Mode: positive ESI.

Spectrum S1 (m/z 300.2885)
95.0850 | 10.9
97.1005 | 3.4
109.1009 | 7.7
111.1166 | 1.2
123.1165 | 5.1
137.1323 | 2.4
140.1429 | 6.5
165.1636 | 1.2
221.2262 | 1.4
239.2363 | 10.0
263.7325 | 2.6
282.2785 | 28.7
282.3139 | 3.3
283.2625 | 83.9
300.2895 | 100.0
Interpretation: Fragment formulas: 283.2625 C18H35O2+, 282.2785 C18H36NO+, 95.0850 C7H11+. Tentatively Palmitoylethanolamide, CCCCCCCCCCCCCCCC(=O)NCCO or a related isomer (C18H37NO2, [M+H]+). Class: Organonitrogen compounds. tR 1128 s.
Candidates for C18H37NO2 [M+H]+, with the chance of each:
Palmitoylethanolamide, CCCCCCCCCCCCCCCC(=O)NCCO (59%)
2-aminoethyl hexadecanoate, CCCCCCCCCCCCCCCC(=O)OCCN (3%)
none of these (38%)

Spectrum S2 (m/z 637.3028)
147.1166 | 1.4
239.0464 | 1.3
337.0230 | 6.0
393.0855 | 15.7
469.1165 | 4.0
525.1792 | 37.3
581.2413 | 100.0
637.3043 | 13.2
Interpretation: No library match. Tentative formulas, best first: C29H49O15+, score 0.74. If right, neutral C29H48O15, [M+H]+. Assuming C29H49O15+: peaks explained: 581.2413 C25H41O15+, 525.1792 C21H33O15+, 469.1165 C17H25O15+, 393.0855 C11H21O15+, 337.0230 C7H13O15+. Precursor loses C4H8 to 581.2413. tR 1133 s.

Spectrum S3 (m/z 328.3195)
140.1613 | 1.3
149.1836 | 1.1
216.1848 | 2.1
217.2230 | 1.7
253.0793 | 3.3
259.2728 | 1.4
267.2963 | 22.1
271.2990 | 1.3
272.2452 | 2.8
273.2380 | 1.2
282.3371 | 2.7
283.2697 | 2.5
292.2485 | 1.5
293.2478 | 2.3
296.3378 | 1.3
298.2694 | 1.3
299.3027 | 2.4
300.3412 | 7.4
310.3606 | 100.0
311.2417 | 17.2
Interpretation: The ion is C20H42NO2+. A better scan would help confirm this. Some main peaks are unassigned, so the spectrum may be mixed. tR 1138 s.

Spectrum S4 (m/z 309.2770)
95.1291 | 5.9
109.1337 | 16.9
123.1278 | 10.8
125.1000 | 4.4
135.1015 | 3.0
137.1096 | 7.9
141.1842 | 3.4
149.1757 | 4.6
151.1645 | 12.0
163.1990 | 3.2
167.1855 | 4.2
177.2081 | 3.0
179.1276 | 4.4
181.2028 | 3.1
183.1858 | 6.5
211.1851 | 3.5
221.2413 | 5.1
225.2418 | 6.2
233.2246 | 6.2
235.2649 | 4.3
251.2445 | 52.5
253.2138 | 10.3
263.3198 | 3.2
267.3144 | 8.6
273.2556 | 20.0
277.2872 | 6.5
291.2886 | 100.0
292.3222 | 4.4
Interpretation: Fragments: 273.2556 C20H33+, 233.2246 C17H29+. Tentative composition C20H37O2+. Some main peaks are unassigned, so the spectrum may be mixed. tR 1139 s.

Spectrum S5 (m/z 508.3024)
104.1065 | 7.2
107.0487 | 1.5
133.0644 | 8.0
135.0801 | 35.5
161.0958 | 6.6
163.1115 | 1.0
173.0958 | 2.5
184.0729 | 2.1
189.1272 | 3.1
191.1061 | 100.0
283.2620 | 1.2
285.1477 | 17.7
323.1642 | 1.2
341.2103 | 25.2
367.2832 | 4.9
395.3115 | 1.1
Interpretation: [M+NH4]+ of C31H38O5; best candidate, uncertain: CC(C)(C)c1ccc(OCC(O)COc2ccc(C(C)(C)c3ccc(OCC4CO4)cc3)cc2)cc1. Class: Benzene and substituted derivatives. tR 1147 s.
Candidates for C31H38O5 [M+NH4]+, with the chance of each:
CC(C)(C)c1ccc(OCC(O)COc2ccc(C(C)(C)c3ccc(OCC4CO4)cc3)cc2)cc1 (53%)
CCC(C)c1ccc(OCC(O)COc2ccc(C(C)(C)c3ccc(OCC4CO4)cc3)cc2)cc1 (in silico) (3%)
none of these (44%)

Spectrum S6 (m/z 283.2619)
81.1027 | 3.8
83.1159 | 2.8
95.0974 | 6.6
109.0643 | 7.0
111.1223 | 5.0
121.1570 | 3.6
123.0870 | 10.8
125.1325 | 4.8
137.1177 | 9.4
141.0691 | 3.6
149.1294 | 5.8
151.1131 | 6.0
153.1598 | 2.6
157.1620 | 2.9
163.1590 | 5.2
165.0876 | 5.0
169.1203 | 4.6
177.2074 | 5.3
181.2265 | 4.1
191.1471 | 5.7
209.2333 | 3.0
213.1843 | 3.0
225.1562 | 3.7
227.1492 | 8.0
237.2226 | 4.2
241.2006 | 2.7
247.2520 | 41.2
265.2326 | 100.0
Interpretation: The ion is C18H35O2+. A better scan would help confirm this. Some main peaks are unassigned, so the spectrum may be mixed. tR 1150 s.

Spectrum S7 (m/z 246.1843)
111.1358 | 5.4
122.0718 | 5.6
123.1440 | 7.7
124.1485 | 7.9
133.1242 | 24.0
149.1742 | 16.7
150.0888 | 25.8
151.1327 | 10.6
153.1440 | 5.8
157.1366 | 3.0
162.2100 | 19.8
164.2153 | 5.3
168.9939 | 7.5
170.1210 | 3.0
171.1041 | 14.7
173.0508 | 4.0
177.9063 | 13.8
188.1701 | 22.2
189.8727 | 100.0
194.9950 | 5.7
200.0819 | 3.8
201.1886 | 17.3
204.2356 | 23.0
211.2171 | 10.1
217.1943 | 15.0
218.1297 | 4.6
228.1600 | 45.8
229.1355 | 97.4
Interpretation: Tentative composition C16H24NO+. tR 1153 s.

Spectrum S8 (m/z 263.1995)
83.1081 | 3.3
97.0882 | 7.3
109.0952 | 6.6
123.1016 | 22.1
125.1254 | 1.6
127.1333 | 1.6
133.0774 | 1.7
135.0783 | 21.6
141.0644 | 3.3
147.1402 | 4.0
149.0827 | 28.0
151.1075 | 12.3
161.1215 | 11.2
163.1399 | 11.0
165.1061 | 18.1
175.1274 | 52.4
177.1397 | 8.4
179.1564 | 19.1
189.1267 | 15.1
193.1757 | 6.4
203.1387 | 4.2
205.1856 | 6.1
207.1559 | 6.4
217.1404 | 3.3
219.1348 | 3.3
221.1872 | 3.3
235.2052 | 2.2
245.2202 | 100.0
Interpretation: The ion is C17H27O2+. A better scan would help confirm this. Some main peaks are unassigned, so the spectrum may be mixed. tR 1161 s.

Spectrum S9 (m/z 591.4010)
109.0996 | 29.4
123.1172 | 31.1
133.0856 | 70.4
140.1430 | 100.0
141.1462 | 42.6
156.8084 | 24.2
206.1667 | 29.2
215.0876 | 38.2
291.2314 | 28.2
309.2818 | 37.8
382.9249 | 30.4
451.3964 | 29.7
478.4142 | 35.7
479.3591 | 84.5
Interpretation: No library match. No confident formula. By mass alone: 140.1430 C9H18N+, 133.0856 C6H13O3+, 123.1172 C9H15+. Often a marker: 133.0856 (polyethylene glycol unit); isomers are possible. tR 1163 s.

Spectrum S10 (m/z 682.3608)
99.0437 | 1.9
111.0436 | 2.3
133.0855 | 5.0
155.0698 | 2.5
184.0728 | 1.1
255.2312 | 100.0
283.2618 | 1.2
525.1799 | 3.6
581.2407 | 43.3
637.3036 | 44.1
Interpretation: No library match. Tentative formulas, best first: C31H56NO15+, score 0.84. Precursor loses C2H7N to 637.3036. By mass alone: 133.0855 C6H13O3+. tR 1171 s.

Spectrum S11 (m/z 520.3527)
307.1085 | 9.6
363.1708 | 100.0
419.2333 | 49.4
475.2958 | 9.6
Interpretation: Main product ions: 475.2958 C28H44O4P+, 419.2333 C24H36O4P+, 363.1708 C20H28O4P+. Likely formula C30H47O4P ([M+NH4]+, ion C30H51NO4P+). tR 1175 s.
Candidates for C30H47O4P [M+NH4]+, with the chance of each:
bis(2,4-ditert-butylphenyl) ethyl phosphate, CCOP(=O)(Oc1ccc(C(C)(C)C)cc1C(C)(C)C)Oc1ccc(C(C)(C)C)cc1C(C)(C)C (37%)
none of these (63%)

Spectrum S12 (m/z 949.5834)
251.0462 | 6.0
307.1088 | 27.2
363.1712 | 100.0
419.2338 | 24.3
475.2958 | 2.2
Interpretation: Fragment formulas: 363.1712 C20H28O4P+, 307.1088 C16H20O4P+, 251.0462 C12H12O4P+. Tentative composition C56H87O8P2+. tR 1176 s.
Candidates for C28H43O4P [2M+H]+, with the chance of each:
bis(2,4-ditert-butylphenyl) hydrogen phosphate, CC(C)(C)c1ccc(OP(=O)(O)Oc2ccc(C(C)(C)C)cc2C(C)(C)C)c(C(C)(C)C)c1 (30%)
none of these (70%)

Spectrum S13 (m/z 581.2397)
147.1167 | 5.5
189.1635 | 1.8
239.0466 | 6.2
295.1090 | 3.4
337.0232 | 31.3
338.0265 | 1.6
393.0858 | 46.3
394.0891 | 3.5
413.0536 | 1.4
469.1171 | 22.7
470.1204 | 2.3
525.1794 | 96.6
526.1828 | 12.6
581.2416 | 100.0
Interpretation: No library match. Tentative formulas, best first: C23H42NaO15+, score 0.40. Precursor loses C4H8 to 525.1794. By mass alone: 147.1167 C11H15+. tR 1178 s.

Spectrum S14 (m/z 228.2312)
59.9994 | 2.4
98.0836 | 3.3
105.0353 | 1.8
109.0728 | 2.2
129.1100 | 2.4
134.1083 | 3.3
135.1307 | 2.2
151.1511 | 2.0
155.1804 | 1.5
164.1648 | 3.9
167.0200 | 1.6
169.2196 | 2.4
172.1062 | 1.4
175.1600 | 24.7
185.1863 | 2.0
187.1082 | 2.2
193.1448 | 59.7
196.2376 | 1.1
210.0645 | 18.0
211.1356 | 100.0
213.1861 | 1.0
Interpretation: Tentative composition C14H30NO+. A better scan would help confirm this. Some main peaks are unassigned, so the spectrum may be mixed. tR 1181 s.

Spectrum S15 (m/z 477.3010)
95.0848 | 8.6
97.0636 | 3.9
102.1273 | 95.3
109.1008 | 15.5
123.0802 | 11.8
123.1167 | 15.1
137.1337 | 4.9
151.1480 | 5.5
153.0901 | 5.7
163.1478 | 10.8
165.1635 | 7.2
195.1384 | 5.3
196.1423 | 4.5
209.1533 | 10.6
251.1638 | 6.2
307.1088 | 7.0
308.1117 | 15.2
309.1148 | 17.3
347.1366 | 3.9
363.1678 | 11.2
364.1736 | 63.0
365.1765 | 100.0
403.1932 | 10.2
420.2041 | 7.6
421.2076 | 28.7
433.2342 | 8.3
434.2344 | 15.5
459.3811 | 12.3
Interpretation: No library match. No confident formula. By mass alone: 165.1635 C12H21+, 163.1478 C12H19+, 151.1480 C11H19+, 123.1167 C9H15+, 123.0802 C8H11O+, 109.1008 C8H13+, 102.1273 C6H16N+, 95.0848 C7H11+. tR 1181 s.

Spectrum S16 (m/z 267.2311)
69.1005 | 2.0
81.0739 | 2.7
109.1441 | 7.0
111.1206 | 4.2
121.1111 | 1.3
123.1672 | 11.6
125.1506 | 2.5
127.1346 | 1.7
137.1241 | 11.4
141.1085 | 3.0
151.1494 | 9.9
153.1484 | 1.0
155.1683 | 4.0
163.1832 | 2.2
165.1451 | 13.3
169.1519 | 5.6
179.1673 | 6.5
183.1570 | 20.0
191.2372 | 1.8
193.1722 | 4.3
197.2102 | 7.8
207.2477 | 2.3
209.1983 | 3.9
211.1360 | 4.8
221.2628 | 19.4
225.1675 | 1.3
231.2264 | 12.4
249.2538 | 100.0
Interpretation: The ion is C17H31O2+. A better scan would help confirm this. Some main peaks are unassigned, so the spectrum may be mixed. tR 1192 s.

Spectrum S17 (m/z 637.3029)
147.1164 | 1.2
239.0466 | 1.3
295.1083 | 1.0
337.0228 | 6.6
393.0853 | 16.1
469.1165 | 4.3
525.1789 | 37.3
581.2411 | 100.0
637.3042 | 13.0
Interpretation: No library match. Tentative formulas, best first: C29H49O15+, score 0.73. If right, neutral C29H48O15, [M+H]+. Assuming C29H49O15+: main product ions: 581.2411 C25H41O15+, 525.1789 C21H33O15+, 393.0853 C11H21O15+, 337.0228 C7H13O15+. Precursor loses C4H8 to 581.2411. tR 1194 s.

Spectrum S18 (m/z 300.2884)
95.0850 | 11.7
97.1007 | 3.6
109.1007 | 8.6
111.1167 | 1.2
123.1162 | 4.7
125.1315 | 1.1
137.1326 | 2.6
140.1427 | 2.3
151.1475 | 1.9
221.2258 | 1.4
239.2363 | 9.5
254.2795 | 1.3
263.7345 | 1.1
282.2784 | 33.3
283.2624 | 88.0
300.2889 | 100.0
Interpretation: Fragment formulas: 283.2624 C18H35O2+, 282.2784 C18H36NO+, 239.2363 C16H31O+, 95.0850 C7H11+. Likely Palmitoylethanolamide, CCCCCCCCCCCCCCCC(=O)NCCO or a close isomer (C18H37NO2, [M+H]+). Class: Organonitrogen compounds. tR 1195 s.
Candidates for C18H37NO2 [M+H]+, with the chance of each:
Palmitoylethanolamide, CCCCCCCCCCCCCCCC(=O)NCCO (37%)
2-aminoethyl hexadecanoate, CCCCCCCCCCCCCCCC(=O)OCCN (4%)
none of these (59%)

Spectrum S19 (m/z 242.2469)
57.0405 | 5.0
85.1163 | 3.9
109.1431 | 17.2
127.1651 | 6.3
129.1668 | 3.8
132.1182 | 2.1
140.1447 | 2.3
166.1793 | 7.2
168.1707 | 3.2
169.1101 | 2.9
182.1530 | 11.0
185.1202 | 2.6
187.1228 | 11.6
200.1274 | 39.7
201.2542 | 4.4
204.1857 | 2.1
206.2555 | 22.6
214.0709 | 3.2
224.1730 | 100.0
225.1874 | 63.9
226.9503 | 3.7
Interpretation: Tentative composition C15H32NO+. A better scan would help confirm this. tR 1196 s.

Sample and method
Source: Homo sapiens
Instrument: LTQ Orbitrap Velos
Preparation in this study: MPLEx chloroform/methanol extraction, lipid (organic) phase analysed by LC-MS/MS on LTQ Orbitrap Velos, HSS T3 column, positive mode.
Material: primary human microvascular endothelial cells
Treatment: mock infection
Time: 12 h
Method: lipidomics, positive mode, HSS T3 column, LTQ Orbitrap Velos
Extract: MPLEx chloroform phase (lipids)
Title: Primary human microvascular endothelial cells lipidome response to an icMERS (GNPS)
